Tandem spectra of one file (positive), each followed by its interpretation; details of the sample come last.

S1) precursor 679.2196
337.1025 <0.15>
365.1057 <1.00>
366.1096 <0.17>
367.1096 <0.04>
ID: Candidate ion formulas, none certain: C27H39N2O18+ (score 0.34, explains 84%). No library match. Eluted at 35 s.

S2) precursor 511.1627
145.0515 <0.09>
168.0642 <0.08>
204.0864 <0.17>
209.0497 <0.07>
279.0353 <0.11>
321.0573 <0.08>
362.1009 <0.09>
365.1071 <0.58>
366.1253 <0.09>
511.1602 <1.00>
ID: Candidate ion formulas, none certain: C22H25F2N4O8+ (score 0.16, explains 96%). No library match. Eluted at 37 s.

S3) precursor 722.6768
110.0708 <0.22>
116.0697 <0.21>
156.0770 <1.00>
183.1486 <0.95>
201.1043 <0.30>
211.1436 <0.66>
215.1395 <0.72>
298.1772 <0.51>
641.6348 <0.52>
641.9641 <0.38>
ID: Low-mass fragments fit 110.0708 C5H8N3+. Often a marker: 110.0708 (histidine immonium); isomers are possible. Candidate ion formulas, none certain: C44H88N3O4+ (score 0.44, explains 71%). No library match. Eluted at 200 s.

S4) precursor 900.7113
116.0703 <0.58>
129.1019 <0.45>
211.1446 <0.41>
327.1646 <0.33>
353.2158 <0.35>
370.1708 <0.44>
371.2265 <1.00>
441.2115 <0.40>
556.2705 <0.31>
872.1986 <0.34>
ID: Ion formula probably C58H94NO6+. A better scan would help confirm this. Eluted at 202 s.

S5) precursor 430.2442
100.9980 <0.04>
102.0934 <0.06>
115.0374 <0.05>
159.0660 <0.31> C7H11O4+
166.9867 <0.05>
216.1229 <1.00> C10H18NO4+
218.1335 <0.05>
242.1363 <0.07>
291.9192 <0.06>
430.2429 <0.11> C21H36NO8+ precursor
ID: Ion formula probably C21H36NO8+. A better scan would help confirm this. Eluted at 204 s.

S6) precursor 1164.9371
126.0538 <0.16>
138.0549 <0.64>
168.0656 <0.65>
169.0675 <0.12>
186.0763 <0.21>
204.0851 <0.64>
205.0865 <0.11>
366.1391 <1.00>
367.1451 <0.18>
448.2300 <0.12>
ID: Low-mass fragments fit 168.0656 C8H10NO3+, 138.0549 C7H8NO2+. No confident formula. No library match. Eluted at 223 s.

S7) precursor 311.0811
92.0498 <0.10> C6H6N+
108.0446 <0.38> C6H6NO+
154.0609 <0.14> C6H8N3O2+ loss of C6H7NO2S
156.0113 <0.23> C6H6NO2S+ loss of C6H9N3O2
156.0766 <1.00> C6H10N3O2+ loss of C6H5NO2S
157.0790 <0.07>
173.0584 <0.15> C9H7N3O+•
218.0232 <0.10> C6H8N3O4S+ loss of C6H7N
245.1036 <0.10> C12H13N4O2+ loss of H2O2S
311.0811 <0.13> C12H15N4O4S+ precursor
ID: [M+H]+ of C12H14N4O4S, probably Sulfadimethoxine, COc1cc(NS(=O)(=O)c2ccc(N)cc2)nc(OC)n1. Likely class: Benzene and substituted derivatives. Eluted at 231 s.
Ranked candidates for C12H14N4O4S [M+H]+: 78% Sulfadimethoxine, COc1cc(NS(=O)(=O)c2ccc(N)cc2)nc(OC)n1 | 9% sulphamoprine, COc1cc(OC)nc(NS(=O)(=O)c2ccc(N)cc2)n1 | 5% Sulfadoxine, COc1ncnc(NS(=O)(=O)c2ccc(N)cc2)c1OC | 8% other

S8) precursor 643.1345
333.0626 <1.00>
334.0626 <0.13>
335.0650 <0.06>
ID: Ion formula probably C24H28N8NaO8S2+. Eluted at 233 s.

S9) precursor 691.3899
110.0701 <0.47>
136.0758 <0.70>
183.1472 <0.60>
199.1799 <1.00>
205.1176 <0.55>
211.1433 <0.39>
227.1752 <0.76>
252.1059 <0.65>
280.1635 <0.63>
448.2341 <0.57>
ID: Low-mass fragments fit 136.0758 C8H10NO+. Often a marker: 136.0758 (tyrosine immonium); isomers are possible. No confident formula. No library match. Eluted at 239 s.

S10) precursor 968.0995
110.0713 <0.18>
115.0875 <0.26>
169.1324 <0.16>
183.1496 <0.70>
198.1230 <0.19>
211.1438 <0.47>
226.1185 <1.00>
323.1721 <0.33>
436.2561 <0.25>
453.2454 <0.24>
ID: Low-mass fragments fit 110.0713 C5H8N3+. Often a marker: 110.0713 (histidine immonium); isomers are possible. No confident formula. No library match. Eluted at 303 s.

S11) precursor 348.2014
113.0599 <1.00> C6H9O2+
114.0670 <0.07>
205.0140 <0.06>
219.0556 <0.07>
221.0815 <0.06>
237.1044 <0.11>
280.9075 <0.06>
285.0590 <0.07>
289.1637 <0.07> C14H25O6+ loss of C2H5NO
291.1312 <0.06>
ID: [M+NH4]+ of C16H26O7; best candidate, uncertain: Tetraethylene glycol dimethacrylate, C=C(C)C(=O)OCCOCCOCCOCCOC(=O)C(=C)C. Eluted at 310 s.
Ranked candidates for C16H26O7 [M+NH4]+: 57% Tetraethylene glycol dimethacrylate, C=C(C)C(=O)OCCOCCOCCOCCOC(=O)C(=C)C | 43% other

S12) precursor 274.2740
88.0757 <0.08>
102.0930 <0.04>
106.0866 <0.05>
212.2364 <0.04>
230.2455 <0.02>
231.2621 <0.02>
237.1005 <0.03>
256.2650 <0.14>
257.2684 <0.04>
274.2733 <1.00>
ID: Composition C16H36NO2+; not identified further. Eluted at 319 s.

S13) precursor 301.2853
183.1722 <0.12>
240.2322 <1.00> C15H30NO+ loss of C2H7NO
241.2348 <0.20>
ID: Tentatively lauramidopropyl dimethylamine oxide, CCCCCCCCCCCC(=O)NCCC[N+](C)(C)[O-] or a related isomer (C17H36N2O2, [M+H]+). A better scan would help confirm this. Eluted at 321 s.
Ranked candidates for C17H36N2O2 [M+H]+: 55% lauramidopropyl dimethylamine oxide, CCCCCCCCCCCC(=O)NCCC[N+](C)(C)[O-] | 45% other

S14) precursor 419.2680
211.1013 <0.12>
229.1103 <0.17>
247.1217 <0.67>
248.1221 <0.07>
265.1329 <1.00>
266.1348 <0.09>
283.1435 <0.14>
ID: Candidate ion formulas, none certain: C19H39N4O4S+ (score 0.14, explains 84%). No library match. Eluted at 366 s.

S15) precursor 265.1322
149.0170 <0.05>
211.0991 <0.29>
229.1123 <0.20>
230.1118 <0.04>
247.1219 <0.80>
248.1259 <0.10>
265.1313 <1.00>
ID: Neutral losses: H2O to 247.1219. Candidate ion formulas, none certain: C10H22N2O4P+ (score 0.08, explains 40%). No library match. Eluted at 367 s.

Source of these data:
Source: Homo sapiens
MS platform: maXis
Sample metadata: method: positive ESI, C18 RP-UPLC, maXis Impact, 10 uL injection; material: breast milk; extract: methanol-water (4:1); clinical group: healthy
